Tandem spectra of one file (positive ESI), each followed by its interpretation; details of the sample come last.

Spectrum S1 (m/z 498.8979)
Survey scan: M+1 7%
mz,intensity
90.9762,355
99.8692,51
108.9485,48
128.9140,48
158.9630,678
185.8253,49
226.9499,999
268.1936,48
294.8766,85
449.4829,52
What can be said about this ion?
Reads as inorganic or metal-containing ion. (p = 0.80). RT 0.4 min. Energy setting: 27.

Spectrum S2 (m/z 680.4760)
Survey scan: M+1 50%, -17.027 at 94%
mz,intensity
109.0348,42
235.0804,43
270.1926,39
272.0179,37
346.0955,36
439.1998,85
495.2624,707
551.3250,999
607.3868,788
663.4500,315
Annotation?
[M+NH4]+ of C42H63O4P; probably Tris(2,4-di-tert-butylphenyl)phosphate, CC(C)(C)c1ccc(OP(=O)(Oc2ccc(C(C)(C)C)cc2C(C)(C)C)Oc2ccc(C(C)(C)C)cc2C(C)(C)C)c(C(C)(C)C)c1 or a near isomer. Likely class: Organic phosphoric acids and derivatives. (p = 0.75). RT 0.4 min. Energy setting: 27.
Peak formulas, by exact mass: m/z 439.1998 C26H32O4P+ | m/z 495.2624 C30H40O4P+ | m/z 551.3250 C34H48O4P+ | m/z 607.3868 C38H56O4P+ loss of C4H11N | m/z 663.4500 C42H64O4P+ loss of NH3
Chance of each structure for C42H63O4P [M+NH4]+: Tris(2,4-di-tert-butylphenyl)phosphate, CC(C)(C)c1ccc(OP(=O)(Oc2ccc(C(C)(C)C)cc2C(C)(C)C)Oc2ccc(C(C)(C)C)cc2C(C)(C)C)c(C(C)(C)C)c1 0.35 | tris(3,5-ditert-butylphenyl) phosphate, CC(C)(C)c1cc(OP(=O)(Oc2cc(C(C)(C)C)cc(C(C)(C)C)c2)Oc2cc(C(C)(C)C)cc(C(C)(C)C)c2)cc(C(C)(C)C)c1 0.04 | something else 0.61

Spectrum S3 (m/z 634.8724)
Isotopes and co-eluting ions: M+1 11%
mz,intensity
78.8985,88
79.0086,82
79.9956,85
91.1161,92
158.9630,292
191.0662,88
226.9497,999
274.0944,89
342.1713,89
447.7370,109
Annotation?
Reads as inorganic or metal-containing ion. A better scan would help confirm this. (p = 0.78). RT 0.4 min. Energy setting: 27.

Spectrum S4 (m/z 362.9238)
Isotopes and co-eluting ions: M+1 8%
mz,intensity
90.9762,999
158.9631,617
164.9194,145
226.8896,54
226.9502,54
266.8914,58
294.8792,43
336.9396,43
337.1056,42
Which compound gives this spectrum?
Reads as salt cluster ion (C5H5O10Na6+). (p = 0.94). RT 0.3 min. Energy setting: 27.

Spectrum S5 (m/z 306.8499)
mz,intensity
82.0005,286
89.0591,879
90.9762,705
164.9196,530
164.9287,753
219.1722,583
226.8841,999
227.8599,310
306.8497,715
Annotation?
Reads as inorganic or metal-containing ion. A better scan would help confirm this. (p = 0.78) The spectrum may be mixed. RT 0.4 min. Energy setting: 27.

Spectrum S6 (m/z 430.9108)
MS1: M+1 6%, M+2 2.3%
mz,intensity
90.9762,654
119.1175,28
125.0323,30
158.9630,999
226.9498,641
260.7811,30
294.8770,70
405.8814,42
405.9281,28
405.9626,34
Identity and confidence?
Reads as inorganic or metal-containing ion. (p = 0.80). RT 0.4 min. Energy setting: 27.

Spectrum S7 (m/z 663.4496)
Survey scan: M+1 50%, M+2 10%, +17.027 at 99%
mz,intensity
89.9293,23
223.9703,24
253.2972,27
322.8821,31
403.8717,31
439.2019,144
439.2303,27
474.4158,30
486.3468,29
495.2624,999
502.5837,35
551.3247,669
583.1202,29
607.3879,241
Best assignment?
[M+H]+ of C42H63O4P; probably Tris(2,4-di-tert-butylphenyl)phosphate, CC(C)(C)c1ccc(OP(=O)(Oc2ccc(C(C)(C)C)cc2C(C)(C)C)Oc2ccc(C(C)(C)C)cc2C(C)(C)C)c(C(C)(C)C)c1 or a near isomer. Likely class: Organic phosphoric acids and derivatives. (p = 0.75). RT 0.3 min. Energy setting: 27.
Peak formulas, by exact mass: m/z 439.2019 C26H32O4P+ | m/z 495.2624 C30H40O4P+ | m/z 551.3247 C34H48O4P+ | m/z 607.3879 C38H56O4P+ loss of C4H8
Chance of each structure for C42H63O4P [M+H]+: Tris(2,4-di-tert-butylphenyl)phosphate, CC(C)(C)c1ccc(OP(=O)(Oc2ccc(C(C)(C)C)cc2C(C)(C)C)Oc2ccc(C(C)(C)C)cc2C(C)(C)C)c(C(C)(C)C)c1 0.40 | tris(3,5-ditert-butylphenyl) phosphate, CC(C)(C)c1cc(OP(=O)(Oc2cc(C(C)(C)C)cc(C(C)(C)C)c2)Oc2cc(C(C)(C)C)cc(C(C)(C)C)c2)cc(C(C)(C)C)c1 0.04 | something else 0.56

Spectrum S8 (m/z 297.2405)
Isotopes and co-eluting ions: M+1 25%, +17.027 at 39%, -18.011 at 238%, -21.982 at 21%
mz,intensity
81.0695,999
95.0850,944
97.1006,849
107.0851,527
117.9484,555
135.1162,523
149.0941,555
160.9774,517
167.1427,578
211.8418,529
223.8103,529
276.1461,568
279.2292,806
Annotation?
Ion C18H33O3+, likely [M+H]+ of C18H32O3; structure open. (p = 0.75). RT 0.3 min. Energy setting: 27.
Peak formulas, by exact mass: m/z 81.0695 C6H9+ | m/z 95.0850 C7H11+ | m/z 97.1006 C7H13+ | m/z 107.0851 C8H11+ | m/z 135.1162 C10H15+ | m/z 149.0941 C10H13O+ | m/z 167.1427 C11H19O+ | m/z 279.2292 C18H31O2+ loss of H2O

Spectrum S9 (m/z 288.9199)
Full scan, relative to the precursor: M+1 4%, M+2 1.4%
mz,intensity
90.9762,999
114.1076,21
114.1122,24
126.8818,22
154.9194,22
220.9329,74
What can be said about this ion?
Reads as inorganic or metal-containing ion. (p = 0.65). RT 0.4 min. Energy setting: 27.

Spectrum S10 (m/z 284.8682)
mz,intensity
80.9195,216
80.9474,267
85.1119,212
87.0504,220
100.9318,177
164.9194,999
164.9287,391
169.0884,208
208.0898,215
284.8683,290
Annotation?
Reads as inorganic or metal-containing ion. A better scan would help confirm this. (p = 0.78) The spectrum may be mixed. RT 0.3 min. Energy setting: 27.

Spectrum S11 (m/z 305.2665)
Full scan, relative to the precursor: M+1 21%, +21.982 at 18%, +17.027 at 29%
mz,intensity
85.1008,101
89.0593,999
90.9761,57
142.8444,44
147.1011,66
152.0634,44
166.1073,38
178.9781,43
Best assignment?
Ion C17H37O4+, likely [M+H]+ of C17H36O4; structure open. Likely class: Organooxygen compounds. A better scan would help confirm this. (p = 0.88). RT 0.3 min. Energy setting: 27.
Peak formulas, by exact mass: m/z 85.1008 C6H13+ | m/z 147.1011 C7H15O3+
Chance of each structure for C17H36O4 [M+H]+: CCCCCCCCCCOCCOCCOCC(C)O (in silico) 0.14 | something else 0.86

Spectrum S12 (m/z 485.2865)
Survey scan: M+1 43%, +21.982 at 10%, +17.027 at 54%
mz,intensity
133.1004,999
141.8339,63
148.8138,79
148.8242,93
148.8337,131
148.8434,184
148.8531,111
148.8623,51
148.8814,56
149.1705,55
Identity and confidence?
[M+H]+ of C29H40O6; best candidate, uncertain: CCCc1ccc(C2OC(C(O)CO)C3OC(c4ccc(CCC)cc4)OC(CCC)C3O2)cc1. A better scan would help confirm this. (p = 0.68). RT 0.4 min. Energy setting: 27.
Peak formulas, by exact mass: m/z 133.1004 C10H13+
Chance of each structure for C29H40O6 [M+H]+: CCCc1ccc(C2OC(C(O)CO)C3OC(c4ccc(CCC)cc4)OC(CCC)C3O2)cc1 0.68 | something else 0.32

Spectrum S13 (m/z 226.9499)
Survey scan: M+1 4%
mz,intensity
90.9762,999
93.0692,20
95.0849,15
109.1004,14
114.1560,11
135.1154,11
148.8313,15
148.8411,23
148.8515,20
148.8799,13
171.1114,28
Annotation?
Reads as salt cluster ion (C3HO4F3Na3+). (p = 0.97). RT 0.4 min. Energy setting: 27.

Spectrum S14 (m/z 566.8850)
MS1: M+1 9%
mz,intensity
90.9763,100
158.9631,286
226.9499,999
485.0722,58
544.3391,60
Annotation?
Reads as inorganic or metal-containing ion. (p = 0.80). RT 0.3 min. Energy setting: 27.

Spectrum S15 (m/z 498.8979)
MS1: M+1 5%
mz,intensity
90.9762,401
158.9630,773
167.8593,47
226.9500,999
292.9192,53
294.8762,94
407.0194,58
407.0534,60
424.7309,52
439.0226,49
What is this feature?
Reads as inorganic or metal-containing ion. (p = 0.80). RT 0.3 min. Energy setting: 27.

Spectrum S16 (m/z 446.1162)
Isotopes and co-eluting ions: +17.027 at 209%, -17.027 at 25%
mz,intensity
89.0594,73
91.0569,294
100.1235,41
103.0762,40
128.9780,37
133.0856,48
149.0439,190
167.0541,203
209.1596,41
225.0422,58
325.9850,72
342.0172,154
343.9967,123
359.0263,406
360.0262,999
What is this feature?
Low-mass fragments fit 89.0594 C4H9O2+. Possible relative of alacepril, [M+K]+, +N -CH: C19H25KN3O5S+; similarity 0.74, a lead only. RT 0.4 min. Energy setting: 27.

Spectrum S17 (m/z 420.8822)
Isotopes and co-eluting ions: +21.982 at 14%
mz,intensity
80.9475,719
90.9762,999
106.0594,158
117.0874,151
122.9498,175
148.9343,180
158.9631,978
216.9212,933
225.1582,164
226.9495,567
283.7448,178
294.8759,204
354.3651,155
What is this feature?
Reads as inorganic or metal-containing ion. (p = 0.80). RT 0.3 min. Energy setting: 27.

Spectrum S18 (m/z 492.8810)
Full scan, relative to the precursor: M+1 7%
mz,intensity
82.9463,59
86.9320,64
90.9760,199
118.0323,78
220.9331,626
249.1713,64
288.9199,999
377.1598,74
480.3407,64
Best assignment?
Reads as inorganic or metal-containing ion. (p = 0.80). RT 0.3 min. Energy setting: 27.

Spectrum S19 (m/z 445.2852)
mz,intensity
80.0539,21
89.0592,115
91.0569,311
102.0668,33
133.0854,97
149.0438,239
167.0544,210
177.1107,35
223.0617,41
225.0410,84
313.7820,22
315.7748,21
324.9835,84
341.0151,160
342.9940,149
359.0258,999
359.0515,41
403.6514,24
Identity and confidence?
Reads as siloxane background ion. (p = 0.95) The spectrum may be mixed. RT 0.4 min. Energy setting: 27.

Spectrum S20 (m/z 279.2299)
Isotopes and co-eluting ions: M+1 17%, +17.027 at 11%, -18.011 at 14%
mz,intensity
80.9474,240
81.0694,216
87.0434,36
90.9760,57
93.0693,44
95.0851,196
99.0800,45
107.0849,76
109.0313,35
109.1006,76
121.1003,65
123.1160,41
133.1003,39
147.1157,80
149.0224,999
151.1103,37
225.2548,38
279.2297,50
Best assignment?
Ion formula C18H31O2+; adduct and structure open. Much of the strong signal is not assigned to this ion. RT 0.3 min. Energy setting: 27.

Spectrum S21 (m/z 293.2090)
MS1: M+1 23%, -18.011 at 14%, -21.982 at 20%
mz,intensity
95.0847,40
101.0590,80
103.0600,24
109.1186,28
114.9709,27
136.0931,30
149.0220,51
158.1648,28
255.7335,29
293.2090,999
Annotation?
Ion formula probably C18H29O3+. A better scan would help confirm this. RT 0.4 min. Energy setting: 27.

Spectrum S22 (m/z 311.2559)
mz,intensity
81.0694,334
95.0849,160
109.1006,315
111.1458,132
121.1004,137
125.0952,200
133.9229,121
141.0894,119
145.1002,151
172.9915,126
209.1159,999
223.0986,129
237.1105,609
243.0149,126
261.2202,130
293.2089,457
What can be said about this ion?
Ion formula probably C19H35O3+. This spectrum alone may not be enough to confirm it. Much of the strong signal is not assigned to this ion. The spectrum may be mixed. RT 0.3 min. Energy setting: 27.

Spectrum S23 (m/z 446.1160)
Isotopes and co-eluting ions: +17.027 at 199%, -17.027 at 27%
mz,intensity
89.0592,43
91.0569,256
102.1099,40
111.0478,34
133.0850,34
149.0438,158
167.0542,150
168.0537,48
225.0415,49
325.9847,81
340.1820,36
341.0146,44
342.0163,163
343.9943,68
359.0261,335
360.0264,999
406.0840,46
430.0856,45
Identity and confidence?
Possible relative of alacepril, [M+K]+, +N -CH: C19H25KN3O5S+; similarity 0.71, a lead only. RT 0.3 min. Energy setting: 27.

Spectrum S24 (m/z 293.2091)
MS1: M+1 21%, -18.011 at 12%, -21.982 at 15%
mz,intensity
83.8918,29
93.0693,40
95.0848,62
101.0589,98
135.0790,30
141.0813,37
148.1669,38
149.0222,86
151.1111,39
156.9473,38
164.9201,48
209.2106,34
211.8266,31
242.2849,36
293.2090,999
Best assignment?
Ion formula probably C18H29O3+. A better scan would help confirm this. RT 0.3 min. Energy setting: 27.

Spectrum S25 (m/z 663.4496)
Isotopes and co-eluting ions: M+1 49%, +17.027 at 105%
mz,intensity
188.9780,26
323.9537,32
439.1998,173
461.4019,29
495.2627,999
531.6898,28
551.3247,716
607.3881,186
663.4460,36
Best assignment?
Likely Tris(2,4-di-tert-butylphenyl)phosphate, CC(C)(C)c1ccc(OP(=O)(Oc2ccc(C(C)(C)C)cc2C(C)(C)C)Oc2ccc(C(C)(C)C)cc2C(C)(C)C)c(C(C)(C)C)c1 (C42H63O4P, [M+H]+). A better scan would help confirm this. (p = 0.74). RT 0.4 min. Energy setting: 27.
Peak formulas, by exact mass: m/z 439.1998 C26H32O4P+ | m/z 495.2627 C30H40O4P+ | m/z 551.3247 C34H48O4P+ | m/z 607.3881 C38H56O4P+ loss of C4H8 | m/z 663.4460 C42H64O4P+ precursor
Chance of each structure for C42H63O4P [M+H]+: Tris(2,4-di-tert-butylphenyl)phosphate, CC(C)(C)c1ccc(OP(=O)(Oc2ccc(C(C)(C)C)cc2C(C)(C)C)Oc2ccc(C(C)(C)C)cc2C(C)(C)C)c(C(C)(C)C)c1 0.74 | tris(3,5-ditert-butylphenyl) phosphate, CC(C)(C)c1cc(OP(=O)(Oc2cc(C(C)(C)C)cc(C(C)(C)C)c2)Oc2cc(C(C)(C)C)cc(C(C)(C)C)c2)cc(C(C)(C)C)c1 0.04 | something else 0.22

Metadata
Sample origin: Helicoverpa armigera
Instrument: Thermo Fusion Tribrid Orbitrap
Treatment: artificial diet (control)
Time: mid response (12-24 h)
Material: whole larvae
Medium: artificial diet
Method: positive mode
Run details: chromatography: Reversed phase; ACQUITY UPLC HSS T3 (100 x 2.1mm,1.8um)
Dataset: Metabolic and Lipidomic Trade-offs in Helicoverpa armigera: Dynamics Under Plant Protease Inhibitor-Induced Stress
